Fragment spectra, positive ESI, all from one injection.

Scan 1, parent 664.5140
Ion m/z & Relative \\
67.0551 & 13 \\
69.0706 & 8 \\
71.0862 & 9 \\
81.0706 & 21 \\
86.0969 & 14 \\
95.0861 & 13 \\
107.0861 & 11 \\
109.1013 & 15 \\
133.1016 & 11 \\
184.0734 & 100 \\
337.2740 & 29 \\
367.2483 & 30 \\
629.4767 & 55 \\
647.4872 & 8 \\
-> Low-mass fragments fit 133.1016 C10H13+, 109.1013 C8H13+, 107.0861 C8H11+, 95.0861 C7H11+, 86.0969 C5H12N+, 81.0706 C6H9+, 71.0862 C5H11+, 69.0706 C5H9+, 67.0551 C5H7+. Eluted at 15.3 min.

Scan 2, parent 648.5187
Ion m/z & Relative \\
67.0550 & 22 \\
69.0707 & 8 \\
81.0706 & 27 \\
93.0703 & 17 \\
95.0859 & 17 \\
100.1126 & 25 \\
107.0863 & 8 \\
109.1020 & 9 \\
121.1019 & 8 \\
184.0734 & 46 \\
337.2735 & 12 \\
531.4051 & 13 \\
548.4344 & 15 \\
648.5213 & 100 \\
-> Low-mass fragments fit 121.1019 C9H13+, 109.1020 C8H13+, 107.0863 C8H11+, 100.1126 C6H14N+, 95.0859 C7H11+, 93.0703 C7H9+, 81.0706 C6H9+, 69.0707 C5H9+, 67.0550 C5H7+. Eluted at 15.8 min.

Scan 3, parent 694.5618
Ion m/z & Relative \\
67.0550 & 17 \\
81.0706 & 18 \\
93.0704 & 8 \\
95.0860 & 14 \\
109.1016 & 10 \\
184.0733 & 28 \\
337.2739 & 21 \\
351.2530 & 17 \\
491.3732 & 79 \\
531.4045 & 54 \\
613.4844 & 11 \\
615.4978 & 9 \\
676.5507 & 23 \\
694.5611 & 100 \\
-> Low-mass fragments fit 109.1016 C8H13+, 95.0860 C7H11+, 93.0704 C7H9+, 81.0706 C6H9+, 67.0550 C5H7+. Eluted at 15.9 min.

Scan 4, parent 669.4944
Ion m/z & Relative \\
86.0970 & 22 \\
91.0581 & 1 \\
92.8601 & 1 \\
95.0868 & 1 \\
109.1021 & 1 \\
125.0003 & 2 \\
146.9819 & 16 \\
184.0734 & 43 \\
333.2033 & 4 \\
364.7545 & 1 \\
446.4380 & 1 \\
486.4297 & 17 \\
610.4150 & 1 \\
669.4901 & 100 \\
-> Low-mass fragments fit 86.0970 C5H12N+. Tentative formulas, best first: C35H71N2NaO6P+, score 0.49. Eluted at 15.3 min.

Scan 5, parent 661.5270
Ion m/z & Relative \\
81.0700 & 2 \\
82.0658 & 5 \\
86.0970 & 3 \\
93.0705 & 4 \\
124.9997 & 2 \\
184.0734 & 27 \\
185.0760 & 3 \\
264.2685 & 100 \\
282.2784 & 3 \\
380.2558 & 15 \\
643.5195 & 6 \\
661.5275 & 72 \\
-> Composition C36H74N2O6P+; not identified further. Eluted at 15.5 min.

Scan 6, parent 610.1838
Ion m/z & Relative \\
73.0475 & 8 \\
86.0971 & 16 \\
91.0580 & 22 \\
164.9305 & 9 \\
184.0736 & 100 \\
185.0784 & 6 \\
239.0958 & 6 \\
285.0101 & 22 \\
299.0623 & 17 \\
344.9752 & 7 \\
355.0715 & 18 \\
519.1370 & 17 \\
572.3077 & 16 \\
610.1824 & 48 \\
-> Reads as siloxane background ion. This scan alone may not settle the call. (p = 0.93). Eluted at 15.8 min.

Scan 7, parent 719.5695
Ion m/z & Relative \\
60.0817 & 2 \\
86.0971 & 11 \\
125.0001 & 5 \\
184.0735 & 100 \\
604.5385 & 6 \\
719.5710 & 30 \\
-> Ion C39H80N2O7P+, likely [M+H]+ of C39H79N2O7P; structure open. (p = 0.86). Eluted at 15.9 min.
Annotated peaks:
86.0971 = C5H12N+
719.5710 = C39H80N2O7P+ (precursor)

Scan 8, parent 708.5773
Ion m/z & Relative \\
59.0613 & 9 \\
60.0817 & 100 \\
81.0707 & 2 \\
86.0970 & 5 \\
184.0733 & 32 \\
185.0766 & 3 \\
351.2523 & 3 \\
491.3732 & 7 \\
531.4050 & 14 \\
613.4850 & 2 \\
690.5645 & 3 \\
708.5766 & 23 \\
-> Low-mass fragments fit 60.0817 C3H10N+, 59.0613 C2H7N2+. Eluted at 15.9 min.

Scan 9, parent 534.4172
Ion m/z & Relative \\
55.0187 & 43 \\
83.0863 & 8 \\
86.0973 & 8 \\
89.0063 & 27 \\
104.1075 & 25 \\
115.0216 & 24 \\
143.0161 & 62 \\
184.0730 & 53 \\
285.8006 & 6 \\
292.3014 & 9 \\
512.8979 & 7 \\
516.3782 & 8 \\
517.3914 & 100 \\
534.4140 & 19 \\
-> Low-mass fragments fit 104.1075 C5H14NO+, 86.0973 C5H12N+, 83.0863 C6H11+. Often a marker: 104.1075 (choline); isomers are possible. Eluted at 15.8 min.

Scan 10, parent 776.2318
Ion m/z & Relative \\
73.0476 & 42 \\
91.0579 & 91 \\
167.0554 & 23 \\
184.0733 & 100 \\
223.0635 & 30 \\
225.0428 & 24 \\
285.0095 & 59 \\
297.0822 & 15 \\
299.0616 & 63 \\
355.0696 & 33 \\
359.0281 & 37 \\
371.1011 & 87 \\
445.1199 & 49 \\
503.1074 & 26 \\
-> Reads as siloxane background ion. (p = 0.95). Eluted at 15.6 min.

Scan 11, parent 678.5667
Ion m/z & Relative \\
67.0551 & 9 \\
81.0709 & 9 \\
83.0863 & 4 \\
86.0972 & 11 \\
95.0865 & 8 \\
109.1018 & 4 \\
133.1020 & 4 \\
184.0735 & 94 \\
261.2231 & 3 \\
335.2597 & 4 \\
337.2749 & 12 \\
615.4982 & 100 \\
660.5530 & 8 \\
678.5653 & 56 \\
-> Low-mass fragments fit 95.0865 C7H11+, 86.0972 C5H12N+, 81.0709 C6H9+, 67.0551 C5H7+. Eluted at 15.9 min.

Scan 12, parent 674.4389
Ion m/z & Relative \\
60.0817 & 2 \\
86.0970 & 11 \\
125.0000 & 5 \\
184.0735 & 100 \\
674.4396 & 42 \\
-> Tentative composition C35H65NO9P+. Class: Glycerophospholipids. (p = 0.90). Eluted at 15.3 min.
Annotated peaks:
86.0970 = C5H12N+
674.4396 = C35H65NO9P+ (precursor)

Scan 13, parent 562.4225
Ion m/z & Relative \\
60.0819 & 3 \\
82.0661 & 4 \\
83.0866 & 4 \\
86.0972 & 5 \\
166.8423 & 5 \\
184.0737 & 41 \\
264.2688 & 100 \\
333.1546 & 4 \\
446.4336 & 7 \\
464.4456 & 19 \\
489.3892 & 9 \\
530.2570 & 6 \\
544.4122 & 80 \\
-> Tentatively the lipid CerP 30:1;O2 (C30H60NO6P, [M+H]+). (p = 0.54). Eluted at 15.9 min.
Annotated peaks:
86.0972 = C5H12N+
264.2688 = C18H34N+

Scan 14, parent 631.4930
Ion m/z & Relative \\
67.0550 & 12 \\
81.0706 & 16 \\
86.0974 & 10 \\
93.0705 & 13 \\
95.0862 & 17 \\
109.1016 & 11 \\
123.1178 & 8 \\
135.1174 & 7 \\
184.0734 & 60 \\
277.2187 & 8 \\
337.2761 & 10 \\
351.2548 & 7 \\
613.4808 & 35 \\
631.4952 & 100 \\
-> Low-mass fragments fit 135.1174 C10H15+, 123.1178 C9H15+, 109.1016 C8H13+, 95.0862 C7H11+, 93.0705 C7H9+, 86.0974 C5H12N+, 81.0706 C6H9+, 67.0550 C5H7+. Eluted at 15.8 min.

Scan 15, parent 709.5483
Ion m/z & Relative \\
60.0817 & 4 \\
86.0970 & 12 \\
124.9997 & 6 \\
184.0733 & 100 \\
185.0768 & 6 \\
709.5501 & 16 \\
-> Tentative composition C37H78N2O8P+. Another ion of the same compound would help confirm this. (p = 0.66). Eluted at 15.4 min.
Annotated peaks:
86.0970 = C5H12N+
709.5501 = C37H78N2O8P+ (precursor)

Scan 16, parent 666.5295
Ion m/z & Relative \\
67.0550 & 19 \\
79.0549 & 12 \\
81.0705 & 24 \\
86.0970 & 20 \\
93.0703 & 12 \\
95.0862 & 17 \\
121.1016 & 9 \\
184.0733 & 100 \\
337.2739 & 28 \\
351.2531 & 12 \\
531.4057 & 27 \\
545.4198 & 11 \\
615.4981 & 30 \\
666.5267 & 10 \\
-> Low-mass fragments fit 121.1016 C9H13+, 95.0862 C7H11+, 93.0703 C7H9+, 86.0970 C5H12N+, 81.0705 C6H9+, 79.0549 C6H7+, 67.0550 C5H7+. Eluted at 15.7 min.

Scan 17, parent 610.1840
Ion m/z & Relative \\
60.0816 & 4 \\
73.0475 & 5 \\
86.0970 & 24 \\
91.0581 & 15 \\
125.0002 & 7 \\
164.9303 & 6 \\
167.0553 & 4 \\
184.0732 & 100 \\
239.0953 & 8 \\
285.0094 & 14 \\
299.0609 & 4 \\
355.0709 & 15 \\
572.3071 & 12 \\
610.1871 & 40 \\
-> Reads as siloxane background ion. This scan alone may not settle the call. (p = 0.93). Eluted at 15.3 min.

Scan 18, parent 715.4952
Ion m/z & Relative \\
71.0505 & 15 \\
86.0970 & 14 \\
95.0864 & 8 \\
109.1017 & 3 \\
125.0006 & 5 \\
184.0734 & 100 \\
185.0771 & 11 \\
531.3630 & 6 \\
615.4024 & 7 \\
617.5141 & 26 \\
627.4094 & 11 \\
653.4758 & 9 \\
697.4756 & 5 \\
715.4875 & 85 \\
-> Low-mass fragments fit 95.0864 C7H11+, 86.0970 C5H12N+. Eluted at 15.9 min.

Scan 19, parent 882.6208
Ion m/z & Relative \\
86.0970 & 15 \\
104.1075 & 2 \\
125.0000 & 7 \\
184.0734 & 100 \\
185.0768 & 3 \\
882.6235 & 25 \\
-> Tentative composition C49H89NO10P+. Eluted at 15.4 min.
Annotated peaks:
86.0970 = C5H12N+
882.6235 = C49H89NO10P+ (precursor)

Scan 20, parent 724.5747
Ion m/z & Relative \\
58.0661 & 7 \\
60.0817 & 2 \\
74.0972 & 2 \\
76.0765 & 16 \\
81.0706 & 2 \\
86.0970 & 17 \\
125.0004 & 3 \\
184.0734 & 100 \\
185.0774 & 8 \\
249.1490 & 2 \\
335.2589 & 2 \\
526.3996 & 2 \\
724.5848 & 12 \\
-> Low-mass fragments fit 86.0970 C5H12N+, 76.0765 C3H10NO+. Eluted at 15.9 min.

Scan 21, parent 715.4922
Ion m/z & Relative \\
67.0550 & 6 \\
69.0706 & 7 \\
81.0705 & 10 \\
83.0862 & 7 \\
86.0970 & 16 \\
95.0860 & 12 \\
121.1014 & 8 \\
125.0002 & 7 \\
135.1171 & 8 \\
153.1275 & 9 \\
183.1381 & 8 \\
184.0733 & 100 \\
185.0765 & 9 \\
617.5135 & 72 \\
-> Low-mass fragments fit 135.1171 C10H15+, 121.1014 C9H13+, 95.0860 C7H11+, 86.0970 C5H12N+, 83.0862 C6H11+, 81.0705 C6H9+, 69.0706 C5H9+, 67.0550 C5H7+. Eluted at 15.4 min.

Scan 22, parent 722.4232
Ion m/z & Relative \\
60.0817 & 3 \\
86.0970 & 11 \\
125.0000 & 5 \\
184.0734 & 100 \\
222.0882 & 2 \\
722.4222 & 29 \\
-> Low-mass fragments fit 86.0970 C5H12N+. Tentative formulas, best first: C35H65NO12P+, score 0.62. Top candidate: [M+H]+ of C35H64NO12P. Eluted at 15.6 min.

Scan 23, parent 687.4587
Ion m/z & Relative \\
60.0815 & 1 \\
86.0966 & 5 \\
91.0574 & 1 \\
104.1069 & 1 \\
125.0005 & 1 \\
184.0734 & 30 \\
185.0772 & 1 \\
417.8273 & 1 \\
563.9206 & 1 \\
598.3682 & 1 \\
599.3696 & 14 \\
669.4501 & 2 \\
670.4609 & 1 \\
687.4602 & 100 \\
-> Low-mass fragments fit 86.0966 C5H12N+. Tentative formulas, best first: C39H63N2O8+, score 0.27. Eluted at 15.8 min.

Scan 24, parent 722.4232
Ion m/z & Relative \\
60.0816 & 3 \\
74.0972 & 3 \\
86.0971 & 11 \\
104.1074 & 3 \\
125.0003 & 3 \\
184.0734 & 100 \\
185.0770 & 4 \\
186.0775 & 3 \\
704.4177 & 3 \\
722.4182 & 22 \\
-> Low-mass fragments fit 86.0971 C5H12N+. Tentative formulas, best first: C35H65NO12P+, score 0.67. Top candidate: [M+H]+ of C35H64NO12P. Eluted at 15.9 min.

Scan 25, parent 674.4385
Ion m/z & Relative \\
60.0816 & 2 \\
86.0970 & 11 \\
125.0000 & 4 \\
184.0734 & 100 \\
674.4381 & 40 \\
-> Tentative composition C35H65NO9P+. Class: Glycerophospholipids. (p = 0.90). Eluted at 15.9 min.
Annotated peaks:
86.0970 = C5H12N+
674.4381 = C35H65NO9P+ (precursor)

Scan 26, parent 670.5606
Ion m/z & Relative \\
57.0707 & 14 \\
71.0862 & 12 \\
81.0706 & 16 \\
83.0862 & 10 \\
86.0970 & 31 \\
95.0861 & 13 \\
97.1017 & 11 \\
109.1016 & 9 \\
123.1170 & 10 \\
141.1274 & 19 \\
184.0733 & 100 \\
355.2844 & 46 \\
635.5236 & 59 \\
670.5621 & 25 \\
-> Low-mass fragments fit 123.1170 C9H15+, 109.1016 C8H13+, 97.1017 C7H13+, 95.0861 C7H11+, 86.0970 C5H12N+, 83.0862 C6H11+, 81.0706 C6H9+, 71.0862 C5H11+, 57.0707 C4H9+. Eluted at 15.4 min.

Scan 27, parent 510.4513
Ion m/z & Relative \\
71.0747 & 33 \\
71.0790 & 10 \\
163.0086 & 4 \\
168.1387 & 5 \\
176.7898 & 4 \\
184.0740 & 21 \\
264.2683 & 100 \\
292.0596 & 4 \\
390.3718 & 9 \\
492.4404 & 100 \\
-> Tentative composition C31H60NO4+. Another ion of the same compound would help confirm this. Eluted at 15.8 min.

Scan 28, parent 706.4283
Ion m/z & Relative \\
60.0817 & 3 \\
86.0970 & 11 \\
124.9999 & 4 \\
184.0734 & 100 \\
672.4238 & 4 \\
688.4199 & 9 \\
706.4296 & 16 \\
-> Tentative composition C35H65NO11P+. Eluted at 15.9 min.
Annotated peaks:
86.0970 = C5H12N+
688.4199 = C35H63NO10P+ (H2O lost)
706.4296 = C35H65NO11P+ (precursor)

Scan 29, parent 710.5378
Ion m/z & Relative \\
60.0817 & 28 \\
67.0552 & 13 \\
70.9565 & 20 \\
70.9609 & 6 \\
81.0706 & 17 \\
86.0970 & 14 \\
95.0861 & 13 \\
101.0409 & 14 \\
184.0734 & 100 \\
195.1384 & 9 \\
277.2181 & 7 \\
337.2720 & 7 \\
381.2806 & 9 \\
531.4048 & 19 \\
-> Low-mass fragments fit 95.0861 C7H11+, 86.0970 C5H12N+, 81.0706 C6H9+, 60.0817 C3H10N+. Eluted at 15.8 min.

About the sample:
Mass spectrometer: Q Exactive
Study design: LC-MS/MS data from mouse whole brain lipid extracts and lipid standard mixes were acquired to support FDR-controlled metabolite annotation for imaging mass spectrometry. The runs differ mainly in collision energy and sample type (brain extract vs standard mix).
Method: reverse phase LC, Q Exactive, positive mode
Run type: standard
Material: lipid standard mix
Data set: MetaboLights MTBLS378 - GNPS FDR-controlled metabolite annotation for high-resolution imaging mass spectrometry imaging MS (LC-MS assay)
